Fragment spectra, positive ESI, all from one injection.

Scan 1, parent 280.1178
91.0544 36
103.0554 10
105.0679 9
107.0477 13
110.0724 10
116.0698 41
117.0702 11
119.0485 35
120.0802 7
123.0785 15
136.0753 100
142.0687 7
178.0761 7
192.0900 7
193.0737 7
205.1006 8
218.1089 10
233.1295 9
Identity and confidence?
C14H18NO5+; most likely C14H17NO5 as [M+H]+. No structure assigned. This scan alone may not settle the call. (p = 0.71). RT = 38 s.
Peak formulas, by exact mass: 91.0544: C7H7+; 116.0698: C5H10NO2+; 119.0485: C8H7O+; 120.0802: C8H10N+; 136.0753: C8H10NO+

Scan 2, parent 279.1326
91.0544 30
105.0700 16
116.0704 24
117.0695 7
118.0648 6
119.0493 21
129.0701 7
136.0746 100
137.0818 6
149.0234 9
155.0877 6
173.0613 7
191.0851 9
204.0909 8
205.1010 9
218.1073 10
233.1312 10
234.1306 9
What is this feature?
[M+H]+ of C14H18N2O4; probably tyrosyl-proline, NC(Cc1ccc(O)cc1)C(=O)N1CCCC1C(=O)O or a near isomer. This scan alone may not settle the call. (p = 0.73). RT = 40 s.
Peak formulas, by exact mass: 91.0544: C7H7+; 105.0700: C8H9+; 116.0704: C5H10NO2+; 117.0695: C9H9+; 118.0648: C8H8N+; 119.0493: C8H7O+; 129.0701: C10H9+; 136.0746: C8H10NO+; 149.0234: C8H5O3+
Chance of each structure for C14H18N2O4 [M+H]+: tyrosyl-proline, NC(Cc1ccc(O)cc1)C(=O)N1CCCC1C(=O)O, p=73%; none of these, p=27%

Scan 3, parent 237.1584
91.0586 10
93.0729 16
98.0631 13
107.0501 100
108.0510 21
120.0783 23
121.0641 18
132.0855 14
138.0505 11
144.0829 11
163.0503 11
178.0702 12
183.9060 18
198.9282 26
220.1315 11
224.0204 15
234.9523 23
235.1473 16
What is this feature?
Tentative composition C13H21N2O2+. This scan alone may not settle the call. Some main peaks are unassigned, so the spectrum may be mixed. RT = 44 s

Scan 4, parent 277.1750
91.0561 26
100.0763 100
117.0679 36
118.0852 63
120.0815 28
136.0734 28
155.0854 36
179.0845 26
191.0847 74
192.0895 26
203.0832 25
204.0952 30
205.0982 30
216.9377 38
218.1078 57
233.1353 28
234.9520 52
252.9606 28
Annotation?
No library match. No confident formula. Low-mass fragments fit 118.0852 C5H12NO2+. RT = 47 s

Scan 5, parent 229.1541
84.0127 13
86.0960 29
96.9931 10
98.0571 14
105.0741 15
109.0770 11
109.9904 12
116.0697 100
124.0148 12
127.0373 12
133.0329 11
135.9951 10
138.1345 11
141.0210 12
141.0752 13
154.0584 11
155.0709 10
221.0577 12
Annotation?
Tentative composition C11H21N2O3+. RT = 48 s

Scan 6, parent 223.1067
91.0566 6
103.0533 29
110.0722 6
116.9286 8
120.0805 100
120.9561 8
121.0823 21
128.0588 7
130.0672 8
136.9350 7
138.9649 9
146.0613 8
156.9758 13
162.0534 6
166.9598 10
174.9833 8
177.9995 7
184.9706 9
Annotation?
Tentative composition C11H15N2O3+. Class: Carboxylic acids and derivatives. (p = 0.66). RT = 51 s.
Peak formulas, by exact mass: 103.0533: C8H7+; 120.0805: C8H10N+

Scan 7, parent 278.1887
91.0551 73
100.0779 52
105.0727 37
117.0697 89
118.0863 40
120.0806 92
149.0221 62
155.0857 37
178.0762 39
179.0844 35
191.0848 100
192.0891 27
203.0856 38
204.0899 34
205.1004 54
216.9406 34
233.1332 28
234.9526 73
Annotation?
Ion formula C20H24N+; adduct and structure open. This scan alone may not settle the call. Some main peaks are unassigned, so the spectrum may be mixed. RT = 52 s

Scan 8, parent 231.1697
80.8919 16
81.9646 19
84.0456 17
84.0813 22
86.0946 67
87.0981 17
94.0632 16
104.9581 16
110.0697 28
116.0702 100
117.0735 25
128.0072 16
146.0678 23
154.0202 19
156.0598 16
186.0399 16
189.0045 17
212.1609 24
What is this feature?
Tentative composition C11H23N2O3+. Some main peaks are unassigned, so the spectrum may be mixed. RT = 53 s

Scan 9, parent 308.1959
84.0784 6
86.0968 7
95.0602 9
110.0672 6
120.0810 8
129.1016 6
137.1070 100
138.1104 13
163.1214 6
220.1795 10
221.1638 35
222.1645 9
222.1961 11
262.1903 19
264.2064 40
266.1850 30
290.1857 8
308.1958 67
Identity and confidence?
C16H26N3O3+; most likely C16H25N3O3 as [M+H]+. No structure assigned. This scan alone may not settle the call. (p = 0.76). RT = 53 s.
Peak formulas, by exact mass: 86.0968: C5H12N+; 95.0602: C5H7N2+; 120.0810: C8H10N+; 129.1016: C6H13N2O+; 137.1070: C8H13N2+; 220.1795: C13H22N3+ loss of C3H4O3; 221.1638: C13H21N2O+ loss of C3H5NO2; 222.1961: C13H24N3+ loss of C3H2O3; 262.1903: C15H24N3O+ loss of CH2O2; 264.2064: C15H26N3O+ loss of CO2; 266.1850: C14H24N3O2+ loss of C2H2O; 290.1857: C16H24N3O2+ loss of H2O; 308.1958: C16H26N3O3+ (precursor)

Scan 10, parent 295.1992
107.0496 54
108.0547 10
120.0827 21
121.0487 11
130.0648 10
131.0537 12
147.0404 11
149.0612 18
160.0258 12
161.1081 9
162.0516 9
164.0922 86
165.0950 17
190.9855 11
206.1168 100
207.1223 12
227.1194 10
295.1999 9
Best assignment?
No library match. No confident formula. RT = 57 s

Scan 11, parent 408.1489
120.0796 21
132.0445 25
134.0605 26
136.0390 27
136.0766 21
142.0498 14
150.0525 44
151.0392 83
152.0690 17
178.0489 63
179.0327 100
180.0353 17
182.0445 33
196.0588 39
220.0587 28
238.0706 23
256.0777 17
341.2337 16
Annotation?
C16H26NO11+; most likely C16H25NO11 as [M+H]+. No structure assigned. (p = 0.83). RT = 60 s.
Peak formulas, by exact mass: 120.0796: C8H10N+; 132.0445: C8H6NO+; 134.0605: C8H8NO+; 136.0390: C7H6NO2+; 142.0498: C6H8NO3+; 151.0392: C8H7O3+; 178.0489: C9H8NO3+; 179.0327: C9H7O4+; 182.0445: C8H8NO4+
Chance of each structure for C16H25NO11 [M+H]+: COC1(C(=O)O)CC(O)C(NC(C)=O)C(C(OC(C)=O)C(O)COC(C)=O)O1 (in silico), p=7%; COC1(C(=O)O)CC(OC(C)=O)C(NC(C)=O)C(C(O)C(O)COC(C)=O)O1, p=3%; none of these, p=90%

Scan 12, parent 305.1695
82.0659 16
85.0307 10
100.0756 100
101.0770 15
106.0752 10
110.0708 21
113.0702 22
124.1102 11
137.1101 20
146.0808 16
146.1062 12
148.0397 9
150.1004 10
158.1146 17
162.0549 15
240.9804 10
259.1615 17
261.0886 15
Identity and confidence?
C13H25N2O6+; most likely C13H24N2O6 as [M+H]+. No structure assigned. This scan alone may not settle the call. (p = 0.71). RT = 61 s.
Peak formulas, by exact mass: 82.0659: C5H8N+; 100.0756: C5H10NO+; 113.0702: C5H9N2O+; 146.0808: C6H12NO3+; 148.0397: C8H6NO2+; 162.0549: C9H8NO2+

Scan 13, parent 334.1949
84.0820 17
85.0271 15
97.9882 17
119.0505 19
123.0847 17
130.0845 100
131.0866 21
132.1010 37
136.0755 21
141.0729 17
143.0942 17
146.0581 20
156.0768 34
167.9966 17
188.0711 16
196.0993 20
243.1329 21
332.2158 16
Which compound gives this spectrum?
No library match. No confident formula. Low-mass fragments fit 136.0755 C8H10NO+. RT = 64 s

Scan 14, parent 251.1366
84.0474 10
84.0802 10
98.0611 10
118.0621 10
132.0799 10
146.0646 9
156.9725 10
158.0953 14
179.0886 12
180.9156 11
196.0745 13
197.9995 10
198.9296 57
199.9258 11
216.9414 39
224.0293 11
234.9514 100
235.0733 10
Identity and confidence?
Tentative composition C11H20N2NaO3+. Another ion of the same compound would help confirm this. Some main peaks are unassigned, so the spectrum may be mixed. RT = 67 s

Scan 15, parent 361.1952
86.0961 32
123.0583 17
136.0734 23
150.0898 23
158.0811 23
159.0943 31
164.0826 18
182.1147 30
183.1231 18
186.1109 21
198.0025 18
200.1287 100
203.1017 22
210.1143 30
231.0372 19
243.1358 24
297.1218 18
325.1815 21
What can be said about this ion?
Tentative composition C16H29N2O7+. This scan alone may not settle the call. RT = 70 s

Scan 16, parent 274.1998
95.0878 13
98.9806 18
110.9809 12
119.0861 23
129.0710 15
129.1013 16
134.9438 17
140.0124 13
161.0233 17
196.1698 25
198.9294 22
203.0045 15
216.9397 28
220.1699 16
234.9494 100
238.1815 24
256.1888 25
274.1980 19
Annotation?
Tentative composition C14H28NO4+. This scan alone may not settle the call. Some main peaks are unassigned, so the spectrum may be mixed. RT = 71 s

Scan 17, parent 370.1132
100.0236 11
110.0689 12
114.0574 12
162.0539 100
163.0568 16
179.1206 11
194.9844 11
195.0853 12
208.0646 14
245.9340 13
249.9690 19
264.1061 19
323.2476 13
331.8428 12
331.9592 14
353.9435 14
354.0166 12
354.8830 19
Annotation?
Tentative composition C16H20NO9+. This scan alone may not settle the call. Some main peaks are unassigned, so the spectrum may be mixed. RT = 79 s

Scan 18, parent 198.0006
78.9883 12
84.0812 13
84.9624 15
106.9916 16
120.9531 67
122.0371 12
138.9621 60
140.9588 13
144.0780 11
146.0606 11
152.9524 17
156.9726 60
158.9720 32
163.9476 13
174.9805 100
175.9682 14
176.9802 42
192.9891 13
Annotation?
Reads as inorganic or metal-containing ion. This scan alone may not settle the call. (p = 0.78). RT = 80 s

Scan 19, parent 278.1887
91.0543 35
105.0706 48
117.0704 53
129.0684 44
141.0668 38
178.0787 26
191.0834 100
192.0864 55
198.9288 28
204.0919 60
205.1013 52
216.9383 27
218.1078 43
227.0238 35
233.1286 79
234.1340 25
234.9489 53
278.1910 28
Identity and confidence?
Ion formula C20H24N+; adduct and structure open. This scan alone may not settle the call. Some main peaks are unassigned, so the spectrum may be mixed. RT = 85 s

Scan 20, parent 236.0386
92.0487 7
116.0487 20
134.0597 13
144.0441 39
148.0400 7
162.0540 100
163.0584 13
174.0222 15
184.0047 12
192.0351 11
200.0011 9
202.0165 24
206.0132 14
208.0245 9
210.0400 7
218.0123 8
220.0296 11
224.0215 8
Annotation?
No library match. No confident formula. Low-mass fragments fit 116.0487 C8H6N+, 92.0487 C6H6N+. RT = 91 s

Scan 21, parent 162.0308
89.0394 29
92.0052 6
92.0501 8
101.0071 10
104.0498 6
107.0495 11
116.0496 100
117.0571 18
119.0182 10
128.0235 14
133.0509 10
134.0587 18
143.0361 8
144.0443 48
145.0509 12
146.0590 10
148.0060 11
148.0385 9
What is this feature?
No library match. No confident formula. Low-mass fragments fit 107.0495 C7H7O+. RT = 91 s

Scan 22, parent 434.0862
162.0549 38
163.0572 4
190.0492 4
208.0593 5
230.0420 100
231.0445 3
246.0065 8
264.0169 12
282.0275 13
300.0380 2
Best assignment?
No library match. Ranked ion formulas (unconfirmed): C15H20N3O10S+ 0.36. RT = 94 s

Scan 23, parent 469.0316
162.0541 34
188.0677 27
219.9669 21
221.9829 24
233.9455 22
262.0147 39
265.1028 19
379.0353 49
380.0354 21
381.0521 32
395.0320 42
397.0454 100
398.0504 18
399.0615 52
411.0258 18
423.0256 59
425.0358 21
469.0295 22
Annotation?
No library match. No confident formula. Neutral losses: CH2O2 to 423.0256, C2H2O3 to 395.0320. RT = 97 s

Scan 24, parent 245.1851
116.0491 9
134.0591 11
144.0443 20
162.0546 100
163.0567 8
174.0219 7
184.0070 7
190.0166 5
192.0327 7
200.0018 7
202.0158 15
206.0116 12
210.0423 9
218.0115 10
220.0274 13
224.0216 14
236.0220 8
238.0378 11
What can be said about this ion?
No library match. No confident formula. RT = 99 s

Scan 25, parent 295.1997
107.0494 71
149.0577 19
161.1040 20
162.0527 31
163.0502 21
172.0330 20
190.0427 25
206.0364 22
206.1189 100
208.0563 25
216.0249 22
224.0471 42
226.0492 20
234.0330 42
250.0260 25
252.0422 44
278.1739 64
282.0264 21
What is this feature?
Tentative composition C16H27N2O3+. This scan alone may not settle the call. Some main peaks are unassigned, so the spectrum may be mixed. RT = 103 s

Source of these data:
Organism or sample type: Mus musculus
Acquired on: maXis
This injection: treatment stage: Pre-treatment; time: d0 pre treatment; method: C18 reverse phase, positive ESI LC-MS/MS; material: feces; treatment: 6SL in drinking water
